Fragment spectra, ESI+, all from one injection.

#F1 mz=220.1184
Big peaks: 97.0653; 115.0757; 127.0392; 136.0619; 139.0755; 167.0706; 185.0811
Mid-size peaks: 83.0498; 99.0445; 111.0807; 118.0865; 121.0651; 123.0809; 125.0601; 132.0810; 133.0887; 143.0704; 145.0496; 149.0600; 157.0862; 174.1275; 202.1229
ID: Ion formula probably C9H18NO5+. Confidence 0.80. Eluted at 1.9 min.
Peak formulas, by exact mass: m/z 185.0811 C9H13O4+ loss of H2O + NH3; m/z 167.0706 C9H11O3+ loss of 2 H2O + NH3; m/z 157.0862 C8H13O3+ loss of CH5NO2; m/z 149.0600 C9H9O2+ loss of H9NO3; m/z 145.0496 C6H9O4+ loss of C3H9NO; m/z 143.0704 C7H11O3+ loss of C2H7NO2; m/z 127.0392 C6H7O3+ loss of C3H11NO2; m/z 125.0601 C7H9O2+ loss of C2H9NO3; m/z 121.0651 C8H9O+ loss of CH9NO4; m/z 118.0865 C5H12NO2+ loss of C4H6O3; m/z 115.0757 C6H11O2+ loss of C3H7NO3; m/z 111.0807 C7H11O+ loss of C2H7NO4; m/z 99.0445 C5H7O2+ loss of C4H11NO3; m/z 97.0653 C6H9O+ loss of C3H9NO4; m/z 83.0498 C5H7O+ loss of C4H11NO4

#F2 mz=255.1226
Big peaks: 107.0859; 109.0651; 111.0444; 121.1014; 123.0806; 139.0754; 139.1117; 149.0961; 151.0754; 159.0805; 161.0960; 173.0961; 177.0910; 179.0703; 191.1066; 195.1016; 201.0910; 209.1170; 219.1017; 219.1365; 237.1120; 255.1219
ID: Likely formula C13H18O5 ([M+H]+, ion C13H19O5+). Confidence 0.82. Eluted at 4.4 min.
Peak formulas, by exact mass: m/z 255.1219 C13H19O5+ (precursor); m/z 237.1120 C13H17O4+ loss of H2O; m/z 219.1017 C13H15O3+ loss of 2 H2O; m/z 209.1170 C12H17O3+ loss of CH2O2; m/z 201.0910 C13H13O2+ loss of 3 H2O; m/z 195.1016 C11H15O3+ loss of C2H4O2; m/z 191.1066 C12H15O2+ loss of CH2O2 + H2O; m/z 179.0703 C10H11O3+ loss of C3H8O2; m/z 177.0910 C11H13O2+ loss of C2H6O3; m/z 173.0961 C12H13O+ loss of CH6O4; m/z 161.0960 C11H13O+ loss of C2H6O4; m/z 159.0805 C11H11O+ loss of C2H8O4; m/z 151.0754 C9H11O2+ loss of C4H8O3; m/z 149.0961 C10H13O+ loss of C3H6O4; m/z 139.1117 C9H15O+ loss of C4H4O4; m/z 111.0444 C6H7O2+ loss of C7H12O3; m/z 109.0651 C7H9O+ loss of C6H10O4; m/z 107.0859 C8H11+ loss of C5H8O5
Possible structures for C13H18O5 [M+H]+ (probability): CC12CCC3CCCC4CC(=O)OC(O1)C34OO2, p=0.18; CC(=O)C(CC(=O)O)C1=C(O)CC(C)(C)CC1=O, p=0.03; none of these, p=0.79

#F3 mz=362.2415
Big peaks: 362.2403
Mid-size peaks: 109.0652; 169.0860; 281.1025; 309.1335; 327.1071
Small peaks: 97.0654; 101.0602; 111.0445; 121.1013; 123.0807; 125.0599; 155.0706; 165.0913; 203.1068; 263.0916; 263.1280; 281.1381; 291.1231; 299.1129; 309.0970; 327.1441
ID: By mass alone: 155.0706 C8H11O3+, 125.0599 C7H9O2+, 111.0445 C6H7O2+, 109.0652 C7H9O+, 101.0602 C5H9O2+, 97.0654 C6H9O+. Formula: undetermined. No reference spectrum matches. Eluted at 3.8 min.

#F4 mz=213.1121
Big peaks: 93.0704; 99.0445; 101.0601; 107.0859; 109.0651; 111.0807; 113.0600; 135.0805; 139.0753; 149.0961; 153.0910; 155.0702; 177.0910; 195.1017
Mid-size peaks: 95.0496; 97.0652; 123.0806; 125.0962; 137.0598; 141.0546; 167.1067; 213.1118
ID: Composition C11H17O4+; not identified further. A better scan would help confirm this. Confidence 0.98. Eluted at 4.3 min.
Peak formulas, by exact mass: m/z 213.1118 C11H17O4+ (precursor); m/z 195.1017 C11H15O3+ loss of H2O; m/z 177.0910 C11H13O2+ loss of 2 H2O; m/z 167.1067 C10H15O2+ loss of CH2O2; m/z 155.0702 C8H11O3+ loss of C3H6O; m/z 153.0910 C9H13O2+ loss of C2H4O2; m/z 149.0961 C10H13O+ loss of CH2O2 + H2O; m/z 141.0546 C7H9O3+ loss of C4H8O; m/z 137.0598 C8H9O2+ loss of C3H8O2; m/z 135.0805 C9H11O+ loss of C2H6O3; m/z 113.0600 C6H9O2+ loss of C5H8O2; m/z 111.0807 C7H11O+ loss of C4H6O3; m/z 109.0651 C7H9O+ loss of C4H8O3; m/z 107.0859 C8H11+ loss of C3H6O4; m/z 101.0601 C5H9O2+ loss of C6H8O2; m/z 99.0445 C5H7O2+ loss of C6H10O2; m/z 97.0652 C6H9O+ loss of C5H8O3; m/z 95.0496 C6H7O+ loss of C5H10O3; m/z 93.0704 C7H9+ loss of C4H8O4

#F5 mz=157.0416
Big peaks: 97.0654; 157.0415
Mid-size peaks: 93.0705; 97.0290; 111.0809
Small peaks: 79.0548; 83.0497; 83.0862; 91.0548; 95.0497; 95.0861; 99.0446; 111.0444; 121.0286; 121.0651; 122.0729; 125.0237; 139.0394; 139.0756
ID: By mass alone: 97.0654 C6H9O+, 93.0705 C7H9+, 91.0548 C7H7+. Formula: undetermined. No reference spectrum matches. Eluted at 1.8 min.

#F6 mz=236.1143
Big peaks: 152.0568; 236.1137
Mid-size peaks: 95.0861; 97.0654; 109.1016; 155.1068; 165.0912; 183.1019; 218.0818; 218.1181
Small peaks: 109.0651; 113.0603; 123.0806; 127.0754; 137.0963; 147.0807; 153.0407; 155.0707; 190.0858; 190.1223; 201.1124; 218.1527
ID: By mass alone: 155.1068 C9H15O2+, 97.0654 C6H9O+. Formula: undetermined. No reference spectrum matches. Eluted at 2.0 min.

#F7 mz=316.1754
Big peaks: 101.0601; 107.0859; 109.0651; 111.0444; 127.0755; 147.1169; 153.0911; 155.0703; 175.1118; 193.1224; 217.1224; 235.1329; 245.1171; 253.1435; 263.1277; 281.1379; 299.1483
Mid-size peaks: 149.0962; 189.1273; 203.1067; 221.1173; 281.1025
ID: Likely formula C15H22O6 ([M+NH4]+, ion C15H26NO6+). Confidence 0.99. Eluted at 4.6 min.
Peak formulas, by exact mass: m/z 263.1277 C15H19O4+ loss of 2 H2O + NH3; m/z 253.1435 C14H21O4+ loss of CH5NO2; m/z 245.1171 C15H17O3+ loss of H9NO3; m/z 235.1329 C14H19O3+ loss of CH7NO3; m/z 221.1173 C13H17O3+ loss of C2H9NO3; m/z 217.1224 C14H17O2+ loss of CH9NO4; m/z 203.1067 C13H15O2+ loss of C2H11NO4; m/z 193.1224 C12H17O2+ loss of C3H9NO4; m/z 189.1273 C13H17O+ loss of C2H9NO5; m/z 175.1118 C12H15O+ loss of C3H11NO5; m/z 155.0703 C8H11O3+ loss of C7H15NO3; m/z 153.0911 C9H13O2+ loss of C6H13NO4; m/z 149.0962 C10H13O+ loss of C5H13NO5; m/z 127.0755 C7H11O2+ loss of C8H15NO4; m/z 111.0444 C6H7O2+; m/z 109.0651 C7H9O+; m/z 107.0859 C8H11+; m/z 101.0601 C5H9O2+

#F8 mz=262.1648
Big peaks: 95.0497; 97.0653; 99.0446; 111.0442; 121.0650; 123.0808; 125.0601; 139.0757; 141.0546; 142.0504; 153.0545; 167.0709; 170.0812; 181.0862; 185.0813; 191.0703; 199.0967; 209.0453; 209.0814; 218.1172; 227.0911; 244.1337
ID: By mass alone: 99.0446 C5H7O2+, 97.0653 C6H9O+. Formula: undetermined. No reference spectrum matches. Eluted at 1.7 min.

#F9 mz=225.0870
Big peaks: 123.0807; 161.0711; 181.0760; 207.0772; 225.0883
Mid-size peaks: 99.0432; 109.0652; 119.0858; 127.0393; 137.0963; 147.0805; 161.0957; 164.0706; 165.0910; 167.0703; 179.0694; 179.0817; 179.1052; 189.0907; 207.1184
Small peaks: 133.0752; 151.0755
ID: Likely formula C10H12N2O4 ([M+H]+, ion C10H13N2O4+). Confidence 0.90. Eluted at 3.1 min.
Peak formulas, by exact mass: m/z 225.0883 C10H13N2O4+ (precursor); m/z 207.0772 C10H11N2O3+ loss of H2O; m/z 179.0817 C9H11N2O2+ loss of CH2O2; m/z 167.0703 C9H11O3+ loss of CH2N2O; m/z 164.0706 C9H10NO2+ loss of CH3NO2; m/z 161.0711 C9H9N2O+ loss of CH2O2 + H2O; m/z 151.0755 C9H11O2+ loss of CH2N2O2; m/z 127.0393 C6H7O3+ loss of C4H6N2O; m/z 119.0858 C9H11+ loss of CH2N2O4; m/z 109.0652 C7H9O+ loss of C3H4N2O3

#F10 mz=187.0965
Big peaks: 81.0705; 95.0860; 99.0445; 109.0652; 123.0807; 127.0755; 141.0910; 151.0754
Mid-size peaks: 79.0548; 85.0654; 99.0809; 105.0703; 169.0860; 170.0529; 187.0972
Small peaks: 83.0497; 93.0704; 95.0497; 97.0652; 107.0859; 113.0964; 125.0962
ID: Composition C9H15O4+; not identified further. A better scan would help confirm this. Confidence 0.98. Eluted at 3.8 min.
Peak formulas, by exact mass: m/z 187.0972 C9H15O4+ (precursor); m/z 169.0860 C9H13O3+ loss of H2O; m/z 151.0754 C9H11O2+ loss of 2 H2O; m/z 141.0910 C8H13O2+ loss of CH2O2; m/z 127.0755 C7H11O2+ loss of C2H4O2; m/z 113.0964 C7H13O+ loss of C2H2O3; m/z 109.0652 C7H9O+ loss of C2H6O3; m/z 105.0703 C8H9+ loss of CH6O4; m/z 99.0809 C6H11O+ loss of C3H4O3; m/z 99.0445 C5H7O2+ loss of C4H8O2; m/z 95.0860 C7H11+ loss of C2H4O4; m/z 85.0654 C5H9O+ loss of C4H6O3; m/z 81.0705 C6H9+ loss of C3H6O4; m/z 79.0548 C6H7+ loss of C3H8O4

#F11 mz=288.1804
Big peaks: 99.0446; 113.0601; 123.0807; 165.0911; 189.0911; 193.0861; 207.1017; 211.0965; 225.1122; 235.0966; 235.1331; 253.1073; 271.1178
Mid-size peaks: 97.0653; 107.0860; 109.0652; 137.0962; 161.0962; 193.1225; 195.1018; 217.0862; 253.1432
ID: Likely formula C14H22O5 ([M+NH4]+, ion C14H26NO5+). Confidence 0.84. Eluted at 4.1 min.
Peak formulas, by exact mass: m/z 253.1432 C14H21O4+ loss of H2O + NH3; m/z 235.1331 C14H19O3+ loss of 2 H2O + NH3; m/z 225.1122 C12H17O4+ loss of C2H9NO; m/z 211.0965 C11H15O4+ loss of C3H11NO; m/z 207.1017 C12H15O3+ loss of C2H11NO2; m/z 195.1018 C11H15O3+ loss of C3H11NO2; m/z 193.1225 C12H17O2+ loss of C2H9NO3; m/z 193.0861 C11H13O3+ loss of C3H13NO2; m/z 189.0911 C12H13O2+ loss of C2H13NO3; m/z 161.0962 C11H13O+ loss of C3H13NO4; m/z 113.0601 C6H9O2+ loss of C8H17NO3; m/z 109.0652 C7H9O+ loss of C7H17NO4; m/z 107.0860 C8H11+ loss of C6H15NO5; m/z 99.0446 C5H7O2+ loss of C9H19NO3; m/z 97.0653 C6H9O+ loss of C8H17NO4

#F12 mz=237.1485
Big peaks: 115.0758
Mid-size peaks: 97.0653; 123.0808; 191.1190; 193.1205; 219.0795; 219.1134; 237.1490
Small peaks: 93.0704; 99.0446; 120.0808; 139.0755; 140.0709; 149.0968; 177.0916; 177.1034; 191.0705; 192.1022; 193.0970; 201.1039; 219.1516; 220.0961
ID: Likely formula C14H20O3 ([M+H]+, ion C14H21O3+). Confidence 0.83. Eluted at 2.2 min.
Peak formulas, by exact mass: m/z 237.1490 C14H21O3+ (precursor); m/z 115.0758 C6H11O2+ loss of C8H10O; m/z 99.0446 C5H7O2+ loss of C9H14O; m/z 97.0653 C6H9O+ loss of C8H12O2

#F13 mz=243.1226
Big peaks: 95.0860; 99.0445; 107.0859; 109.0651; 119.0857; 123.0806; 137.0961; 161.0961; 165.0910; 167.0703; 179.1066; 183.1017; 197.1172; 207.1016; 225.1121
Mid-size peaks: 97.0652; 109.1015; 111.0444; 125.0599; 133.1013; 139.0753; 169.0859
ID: Likely formula C12H18O5 ([M+H]+, ion C12H19O5+). Confidence 0.82. Eluted at 4.4 min.
Peak formulas, by exact mass: m/z 225.1121 C12H17O4+ loss of H2O; m/z 207.1016 C12H15O3+ loss of 2 H2O; m/z 197.1172 C11H17O3+ loss of CH2O2; m/z 183.1017 C10H15O3+ loss of C2H4O2; m/z 179.1066 C11H15O2+ loss of CH2O2 + H2O; m/z 169.0859 C9H13O3+ loss of C3H6O2; m/z 167.0703 C9H11O3+ loss of C3H8O2; m/z 165.0910 C10H13O2+ loss of C2H6O3; m/z 161.0961 C11H13O+ loss of CH6O4; m/z 125.0599 C7H9O2+ loss of C5H10O3; m/z 119.0857 C9H11+ loss of C3H8O5; m/z 111.0444 C6H7O2+ loss of C6H12O3; m/z 109.1015 C8H13+ loss of C4H6O5; m/z 109.0651 C7H9O+ loss of C5H10O4; m/z 107.0859 C8H11+ loss of C4H8O5; m/z 99.0445 C5H7O2+ loss of C7H12O3; m/z 97.0652 C6H9O+ loss of C6H10O4; m/z 95.0860 C7H11+ loss of C5H8O5

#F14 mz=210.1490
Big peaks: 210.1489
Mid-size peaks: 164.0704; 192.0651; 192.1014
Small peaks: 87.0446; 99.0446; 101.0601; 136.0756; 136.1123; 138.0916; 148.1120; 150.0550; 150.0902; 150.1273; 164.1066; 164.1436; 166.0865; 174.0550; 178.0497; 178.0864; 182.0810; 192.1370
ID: Likely formula C12H19NO2 ([M+H]+, ion C12H20NO2+). Eluted at 2.0 min.

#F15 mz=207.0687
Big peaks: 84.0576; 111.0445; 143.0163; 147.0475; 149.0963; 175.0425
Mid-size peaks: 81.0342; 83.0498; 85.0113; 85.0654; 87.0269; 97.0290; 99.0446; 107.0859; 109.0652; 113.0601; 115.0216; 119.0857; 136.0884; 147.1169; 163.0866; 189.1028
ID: Likely formula C8H14O4S ([M+H]+, ion C8H15O4S+). Confidence 0.85. Eluted at 2.3 min.
Peak formulas, by exact mass: m/z 175.0425 C7H11O3S+ loss of CH4O; m/z 147.0475 C6H11O2S+ loss of C2H4O2; m/z 143.0163 C6H7O2S+ loss of C2H8O2; m/z 115.0216 C5H7OS+ loss of C3H8O3; m/z 113.0601 C6H9O2+ loss of C2H6O2S; m/z 111.0445 C6H7O2+ loss of C2H8O2S; m/z 109.0652 C7H9O+ loss of CH6O3S; m/z 107.0859 C8H11+ loss of H4O4S; m/z 99.0446 C5H7O2+ loss of C3H8O2S; m/z 97.0290 C5H5O2+ loss of C3H10O2S; m/z 87.0269 C4H7S+ loss of C4H8O4; m/z 85.0654 C5H9O+ loss of C3H6O3S; m/z 85.0113 C4H5S+ loss of C4H10O4; m/z 83.0498 C5H7O+ loss of C3H8O3S; m/z 81.0342 C5H5O+ loss of C3H10O3S

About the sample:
Source given for the study: environmental samples
MS platform: Q Exactive
Study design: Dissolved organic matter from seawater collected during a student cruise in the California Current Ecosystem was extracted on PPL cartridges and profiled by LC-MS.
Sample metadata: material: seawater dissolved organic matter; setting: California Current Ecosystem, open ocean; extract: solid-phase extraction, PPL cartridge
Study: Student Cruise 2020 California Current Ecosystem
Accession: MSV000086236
